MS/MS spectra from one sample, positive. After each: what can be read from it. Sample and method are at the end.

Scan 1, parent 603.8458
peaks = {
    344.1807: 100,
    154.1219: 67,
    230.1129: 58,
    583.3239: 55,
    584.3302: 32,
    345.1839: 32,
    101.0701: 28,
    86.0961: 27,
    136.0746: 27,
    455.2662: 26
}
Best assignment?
Fragments with one fitting formula: 101.0701 C4H9N2O+, 86.0961 C5H12N+. Observed at 203 s.

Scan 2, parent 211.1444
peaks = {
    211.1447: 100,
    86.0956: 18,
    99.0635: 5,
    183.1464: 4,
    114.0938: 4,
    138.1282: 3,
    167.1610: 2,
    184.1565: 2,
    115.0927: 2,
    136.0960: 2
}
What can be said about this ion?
Fragment formulas: 138.1282 C9H16N+, 86.0956 C5H12N+. C11H19N2O2+; most likely C11H18N2O2 as [M+H]+. No structure assigned. Observed at 245 s.

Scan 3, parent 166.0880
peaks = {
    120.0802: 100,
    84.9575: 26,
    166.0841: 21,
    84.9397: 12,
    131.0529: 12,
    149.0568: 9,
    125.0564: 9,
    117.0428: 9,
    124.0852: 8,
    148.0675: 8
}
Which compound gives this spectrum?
C9H12NO2+; most likely C9H11NO2 as [M+H]+. No structure assigned. Observed at 259 s.
Ranked candidates for C9H11NO2 [M+H]+: 21% Phenylalanine, NC(Cc1ccccc1)C(=O)O; 79% not listed

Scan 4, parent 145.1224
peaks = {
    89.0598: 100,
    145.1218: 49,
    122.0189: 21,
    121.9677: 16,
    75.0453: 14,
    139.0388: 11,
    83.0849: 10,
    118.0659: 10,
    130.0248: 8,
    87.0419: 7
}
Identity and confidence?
Neutral losses: C4H8 to 89.0598. C8H17O2+; most likely C8H16O2 as [M+H]+. No structure assigned. This scan alone may not settle the call. Observed at 213 s.
Ranked candidates for C8H16O2 [M+H]+: 35% octanoate, CCCCCCCC(=O)O; 9% Methyl heptanoate, CCCCCCC(=O)OC; 8% Isobutyl butyrate, CCCC(=O)OCC(C)C; 48% not listed

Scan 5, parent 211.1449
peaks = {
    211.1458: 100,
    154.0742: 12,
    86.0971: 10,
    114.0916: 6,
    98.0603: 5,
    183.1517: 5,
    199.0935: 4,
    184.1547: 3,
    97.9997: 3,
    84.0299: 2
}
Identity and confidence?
Tentatively Cyclo(proline-leucine), CC(C)CC1NC(=O)C2CCCN2C1=O or a related isomer (C11H18N2O2, [M+H]+). Observed at 198 s.
Ranked candidates for C11H18N2O2 [M+H]+: 58% Cyclo(proline-leucine), CC(C)CC1NC(=O)C2CCCN2C1=O; 5% CCCCC1NC(=O)C2CCCN2C1=O; 37% not listed

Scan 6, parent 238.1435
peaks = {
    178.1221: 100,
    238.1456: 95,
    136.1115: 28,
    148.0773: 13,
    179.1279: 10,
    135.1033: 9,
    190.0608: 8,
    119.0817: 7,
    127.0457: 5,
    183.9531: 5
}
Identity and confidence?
Neutral losses: C2H4O2 to 178.1221. C13H20NO3+; most likely C13H19NO3 as [M+H]+. No structure assigned. This scan alone may not settle the call. Observed at 208 s.

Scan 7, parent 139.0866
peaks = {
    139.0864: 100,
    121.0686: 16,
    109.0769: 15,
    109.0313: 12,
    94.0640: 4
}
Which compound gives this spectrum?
Neutral losses: CH2O to 109.0769, CH3NO to 94.0640. C7H11N2O+; most likely C7H10N2O as [M+H]+. No structure assigned. Observed at 205 s.

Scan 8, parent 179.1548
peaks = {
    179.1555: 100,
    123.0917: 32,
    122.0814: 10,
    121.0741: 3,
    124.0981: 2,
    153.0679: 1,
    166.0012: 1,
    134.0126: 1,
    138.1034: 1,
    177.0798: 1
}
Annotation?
Neutral losses: C4H8 to 123.0917. C11H19N2+; most likely C11H18N2 as [M+H]+. No structure assigned. This scan alone may not settle the call. Observed at 219 s.
Ranked candidates for C11H18N2 [M+H]+: 43% Cc1cnc(C)c(CCC(C)C)n1; 11% 3,5-dimethyl-2-(3-methylbutyl)pyrazine, Cc1cnc(CCC(C)C)c(C)n1; 4% 5-Isopentyl-2,3-dimethylpyrazine, Cc1ncc(CCC(C)C)nc1C; 42% not listed

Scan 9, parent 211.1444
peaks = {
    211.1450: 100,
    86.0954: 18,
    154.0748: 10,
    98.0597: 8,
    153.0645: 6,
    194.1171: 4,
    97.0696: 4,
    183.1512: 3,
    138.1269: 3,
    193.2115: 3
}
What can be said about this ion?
Neutral losses: NH3 to 194.1171. Fragments: 98.0597 C5H8NO+, 86.0954 C5H12N+. Tentatively Cyclo(proline-leucine), CC(C)CC1NC(=O)C2CCCN2C1=O or a related isomer (C11H18N2O2, [M+H]+). Observed at 260 s.
Ranked candidates for C11H18N2O2 [M+H]+: 57% Cyclo(proline-leucine), CC(C)CC1NC(=O)C2CCCN2C1=O; 6% CCCCC1NC(=O)C2CCCN2C1=O; 37% not listed

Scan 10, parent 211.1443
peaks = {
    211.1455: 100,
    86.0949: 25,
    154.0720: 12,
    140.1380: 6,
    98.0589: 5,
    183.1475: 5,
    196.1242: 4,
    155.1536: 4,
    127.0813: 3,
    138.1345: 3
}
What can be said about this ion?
Neutral losses: CO to 183.1475. Main product ions: 98.0589 C5H8NO+, 86.0949 C5H12N+. C11H19N2O2+; most likely C11H18N2O2 as [M+H]+. No structure assigned. Likely class: Carboxylic acids and derivatives. Observed at 248 s.
Ranked candidates for C11H18N2O2 [M+H]+: 11% Cyclo(proline-leucine), CC(C)CC1NC(=O)C2CCCN2C1=O; 4% CCCCC1NC(=O)C2CCCN2C1=O; 85% not listed

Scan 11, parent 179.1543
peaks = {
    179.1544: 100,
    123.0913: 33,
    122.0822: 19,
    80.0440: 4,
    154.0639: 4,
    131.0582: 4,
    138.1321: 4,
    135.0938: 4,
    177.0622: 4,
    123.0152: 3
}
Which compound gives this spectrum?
Neutral losses: C4H8 to 123.0913. C11H19N2+; most likely C11H18N2 as [M+H]+. No structure assigned. Observed at 219 s.
Ranked candidates for C11H18N2 [M+H]+: 35% Cc1cnc(C)c(CCC(C)C)n1; 8% 2,3-dimethyl-5-(2-methylbutyl)pyrazine, CCC(C)Cc1cnc(C)c(C)n1; 7% 4,6-dimethyl-2-(2-methylbutyl)pyrimidine, CCC(C)Cc1nc(C)cc(C)n1; 6% 2,5-Dimethyl-3-(2-methylbutyl)pyrazine, CCC(C)Cc1nc(C)cnc1C; 6% 3,5-dimethyl-2-(3-methylbutyl)pyrazine, Cc1cnc(CCC(C)C)c(C)n1; 38% not listed

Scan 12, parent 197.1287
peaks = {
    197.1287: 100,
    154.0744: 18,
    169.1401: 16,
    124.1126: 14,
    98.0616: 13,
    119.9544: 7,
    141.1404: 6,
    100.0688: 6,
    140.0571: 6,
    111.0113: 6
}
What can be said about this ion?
Ion formula probably C10H17N2O2+. Observed at 238 s.

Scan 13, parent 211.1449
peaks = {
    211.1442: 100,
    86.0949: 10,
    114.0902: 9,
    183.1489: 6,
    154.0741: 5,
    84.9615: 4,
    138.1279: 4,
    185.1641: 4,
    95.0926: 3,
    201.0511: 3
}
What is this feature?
Neutral losses: CO to 183.1489. Main product ions: 183.1489 C10H19N2O+, 138.1279 C9H16N+, 114.0902 C6H12NO+, 86.0949 C5H12N+. Tentatively Cyclo(proline-leucine), CC(C)CC1NC(=O)C2CCCN2C1=O or a related isomer (C11H18N2O2, [M+H]+). Observed at 253 s.
Ranked candidates for C11H18N2O2 [M+H]+: 43% Cyclo(proline-leucine), CC(C)CC1NC(=O)C2CCCN2C1=O; 7% CCCCC1NC(=O)C2CCCN2C1=O; 50% not listed

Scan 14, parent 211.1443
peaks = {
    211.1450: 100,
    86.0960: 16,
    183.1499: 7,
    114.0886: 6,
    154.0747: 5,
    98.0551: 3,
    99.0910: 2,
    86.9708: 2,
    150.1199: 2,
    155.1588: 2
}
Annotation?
Neutral losses: CO to 183.1499. Fragments: 183.1499 C10H19N2O+, 99.0910 C5H11N2+, 86.0960 C5H12N+. Tentatively Cyclo(proline-leucine), CC(C)CC1NC(=O)C2CCCN2C1=O or a related isomer (C11H18N2O2, [M+H]+). Observed at 227 s.
Ranked candidates for C11H18N2O2 [M+H]+: 59% Cyclo(proline-leucine), CC(C)CC1NC(=O)C2CCCN2C1=O; 6% CCCCC1NC(=O)C2CCCN2C1=O; 35% not listed

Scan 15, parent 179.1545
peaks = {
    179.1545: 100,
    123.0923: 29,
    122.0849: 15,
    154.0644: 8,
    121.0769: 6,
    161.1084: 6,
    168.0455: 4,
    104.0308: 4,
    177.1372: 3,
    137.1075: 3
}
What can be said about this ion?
Neutral losses: C3H6 to 137.1075, C4H8 to 123.0923. Assigned ions: 137.1075 C8H13N2+, 123.0923 C7H11N2+, 121.0769 C7H9N2+. C11H19N2+; most likely C11H18N2 as [M+H]+. No structure assigned. Observed at 221 s.
Ranked candidates for C11H18N2 [M+H]+: 35% Cc1cnc(C)c(CCC(C)C)n1; 6% CC(C)Cc1cnc(C(C)C)cn1; 6% 5-Isopentyl-2,3-dimethylpyrazine, Cc1ncc(CCC(C)C)nc1C; 4% 2,5-Dimethyl-3-(2-methylbutyl)pyrazine, CCC(C)Cc1nc(C)cnc1C; 49% not listed

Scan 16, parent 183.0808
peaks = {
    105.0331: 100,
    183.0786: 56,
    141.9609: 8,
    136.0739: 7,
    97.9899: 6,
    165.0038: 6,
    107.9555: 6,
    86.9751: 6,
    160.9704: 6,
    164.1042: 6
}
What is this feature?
Neutral losses: C6H6 to 105.0331. C13H11O+; most likely C13H10O as [M+H]+. No structure assigned. Observed at 234 s.
Ranked candidates for C13H10O [M+H]+: 43% Benzophenone, O=C(c1ccccc1)c1ccccc1; 3% 2-cyclopenta-2,4-dien-1-ylidene-1-phenylethanone, O=C(C=C1C=CC=C1)c1ccccc1; 54% not listed

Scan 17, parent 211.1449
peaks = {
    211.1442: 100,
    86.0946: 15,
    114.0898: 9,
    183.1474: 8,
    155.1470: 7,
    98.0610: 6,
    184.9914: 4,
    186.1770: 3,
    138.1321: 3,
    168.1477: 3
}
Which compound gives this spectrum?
Tentatively Cyclo(proline-leucine), CC(C)CC1NC(=O)C2CCCN2C1=O or a related isomer (C11H18N2O2, [M+H]+). Observed at 255 s.

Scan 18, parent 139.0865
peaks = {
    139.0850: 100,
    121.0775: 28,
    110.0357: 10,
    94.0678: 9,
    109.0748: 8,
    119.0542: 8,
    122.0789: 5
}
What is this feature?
Neutral losses: CH2O to 109.0748. Ion formula C7H11N2O+; adduct and structure open. This scan alone may not settle the call. Observed at 204 s.

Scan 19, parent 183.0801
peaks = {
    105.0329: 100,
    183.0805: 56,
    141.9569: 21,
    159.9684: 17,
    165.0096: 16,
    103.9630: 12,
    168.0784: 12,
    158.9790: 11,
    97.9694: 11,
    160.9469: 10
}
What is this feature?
Neutral losses: C6H6 to 105.0329. [M+H]+ of C13H10O, probably Benzophenone, O=C(c1ccccc1)c1ccccc1. This scan alone may not settle the call. Observed at 233 s.
Ranked candidates for C13H10O [M+H]+: 87% Benzophenone, O=C(c1ccccc1)c1ccccc1; 13% not listed

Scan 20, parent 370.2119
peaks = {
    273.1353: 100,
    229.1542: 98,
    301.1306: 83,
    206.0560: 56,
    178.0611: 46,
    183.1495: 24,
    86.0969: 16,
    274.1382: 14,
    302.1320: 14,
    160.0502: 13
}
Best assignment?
Ion formula probably C21H28N3O3+. This ion alone may not settle the call. Observed at 205 s.

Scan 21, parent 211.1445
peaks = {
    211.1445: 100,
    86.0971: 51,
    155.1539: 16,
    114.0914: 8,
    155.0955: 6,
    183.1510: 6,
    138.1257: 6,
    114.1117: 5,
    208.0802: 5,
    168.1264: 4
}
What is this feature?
Peaks explained: 155.1539 C9H19N2+, 114.0914 C6H12NO+, 86.0971 C5H12N+. C11H19N2O2+; most likely C11H18N2O2 as [M+H]+. No structure assigned. Observed at 247 s.
Ranked candidates for C11H18N2O2 [M+H]+: 22% Cyclo(proline-leucine), CC(C)CC1NC(=O)C2CCCN2C1=O; 4% CCCCC1NC(=O)C2CCCN2C1=O; 74% not listed

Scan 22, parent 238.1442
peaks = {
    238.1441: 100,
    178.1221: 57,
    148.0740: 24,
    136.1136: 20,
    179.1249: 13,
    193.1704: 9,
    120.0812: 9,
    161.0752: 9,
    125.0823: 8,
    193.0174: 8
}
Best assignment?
Neutral losses: C2H4O2 to 178.1221. Fragment formulas: 178.1221 C11H16NO+, 148.0740 C9H10NO+, 120.0812 C8H10N+. Ion formula probably C13H20NO3+. Observed at 206 s.

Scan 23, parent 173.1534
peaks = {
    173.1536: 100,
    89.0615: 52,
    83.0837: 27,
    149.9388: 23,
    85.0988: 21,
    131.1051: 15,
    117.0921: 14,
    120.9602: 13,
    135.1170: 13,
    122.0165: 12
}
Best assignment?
Neutral losses: C3H6 to 131.1051. Assigned ions: 131.1051 C7H15O2+, 117.0921 C6H13O2+, 83.0837 C6H11+. C10H21O2+; most likely C10H20O2 as [M+H]+. No structure assigned. Observed at 260 s.

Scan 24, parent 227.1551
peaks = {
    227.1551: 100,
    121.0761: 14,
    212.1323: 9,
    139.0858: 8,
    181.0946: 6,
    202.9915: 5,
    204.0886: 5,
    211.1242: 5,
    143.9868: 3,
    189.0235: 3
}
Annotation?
Fragment formulas: 211.1242 C14H15N2+, 121.0761 C7H9N2+. Ion formula probably C15H19N2+. Observed at 235 s.

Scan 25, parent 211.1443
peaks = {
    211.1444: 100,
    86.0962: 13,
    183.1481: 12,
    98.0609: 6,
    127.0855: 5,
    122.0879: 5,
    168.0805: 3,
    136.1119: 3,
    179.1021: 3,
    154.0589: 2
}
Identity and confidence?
Neutral losses: CO to 183.1481, C2H5NO2 to 136.1119. C11H19N2O2+; most likely C11H18N2O2 as [M+H]+. No structure assigned. Observed at 263 s.
Ranked candidates for C11H18N2O2 [M+H]+: 21% Cyclo(proline-leucine), CC(C)CC1NC(=O)C2CCCN2C1=O; 4% CCCCC1NC(=O)C2CCCN2C1=O; 75% not listed

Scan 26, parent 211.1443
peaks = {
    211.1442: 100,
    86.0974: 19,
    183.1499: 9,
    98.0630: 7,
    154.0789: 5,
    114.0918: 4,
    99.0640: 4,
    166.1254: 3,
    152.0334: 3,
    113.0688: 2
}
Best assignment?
Neutral losses: CO to 183.1499. Fragment formulas: 183.1499 C10H19N2O+, 86.0974 C5H12N+. C11H19N2O2+; most likely C11H18N2O2 as [M+H]+. No structure assigned. Observed at 199 s.
Ranked candidates for C11H18N2O2 [M+H]+: 34% Cyclo(proline-leucine), CC(C)CC1NC(=O)C2CCCN2C1=O; 9% CCCCC1NC(=O)C2CCCN2C1=O; 57% not listed

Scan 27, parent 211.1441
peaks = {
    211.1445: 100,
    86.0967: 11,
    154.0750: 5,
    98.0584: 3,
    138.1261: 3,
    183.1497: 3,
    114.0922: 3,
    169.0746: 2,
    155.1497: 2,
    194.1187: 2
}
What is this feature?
Neutral losses: CO to 183.1497. Tentatively Cyclo(proline-leucine), CC(C)CC1NC(=O)C2CCCN2C1=O or a related isomer (C11H18N2O2, [M+H]+). Observed at 265 s.
Ranked candidates for C11H18N2O2 [M+H]+: 57% Cyclo(proline-leucine), CC(C)CC1NC(=O)C2CCCN2C1=O; 8% CCCCC1NC(=O)C2CCCN2C1=O; 35% not listed

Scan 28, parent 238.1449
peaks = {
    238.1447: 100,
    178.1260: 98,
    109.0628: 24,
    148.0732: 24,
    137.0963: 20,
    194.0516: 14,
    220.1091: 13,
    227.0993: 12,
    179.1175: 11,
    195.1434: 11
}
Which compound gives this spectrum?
Ion formula C13H20NO3+; adduct and structure open. This scan alone may not settle the call. Much of the strong signal is not assigned to this ion. Observed at 206 s.

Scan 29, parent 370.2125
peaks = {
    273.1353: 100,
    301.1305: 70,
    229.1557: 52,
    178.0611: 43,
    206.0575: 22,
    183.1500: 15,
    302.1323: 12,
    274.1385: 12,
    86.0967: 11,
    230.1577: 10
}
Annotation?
Ion formula probably C21H28N3O3+. This ion alone may not settle the call. Observed at 204 s.

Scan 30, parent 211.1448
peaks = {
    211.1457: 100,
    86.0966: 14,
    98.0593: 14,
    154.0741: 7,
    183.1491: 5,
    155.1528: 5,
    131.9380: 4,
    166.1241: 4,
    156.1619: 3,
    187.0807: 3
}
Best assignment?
Neutral losses: CO to 183.1491, CH3NO to 166.1241. Main product ions: 183.1491 C10H19N2O+, 155.1528 C9H19N2+, 98.0593 C5H8NO+, 86.0966 C5H12N+. C11H19N2O2+; most likely C11H18N2O2 as [M+H]+. No structure assigned. Observed at 251 s.
Ranked candidates for C11H18N2O2 [M+H]+: 10% Cyclo(proline-leucine), CC(C)CC1NC(=O)C2CCCN2C1=O; 3% CCCCC1NC(=O)C2CCCN2C1=O; 87% not listed

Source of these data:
Study organism: Escherichia coli
Mass spectrometer: maXis 4G
Study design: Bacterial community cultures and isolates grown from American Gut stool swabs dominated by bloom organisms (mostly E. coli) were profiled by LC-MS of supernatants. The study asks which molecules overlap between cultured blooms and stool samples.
Material: culture supernatant
Extract: solid-phase extraction, methanol eluate
Medium: tryptic soy broth
Study: AMG Bloom Attack
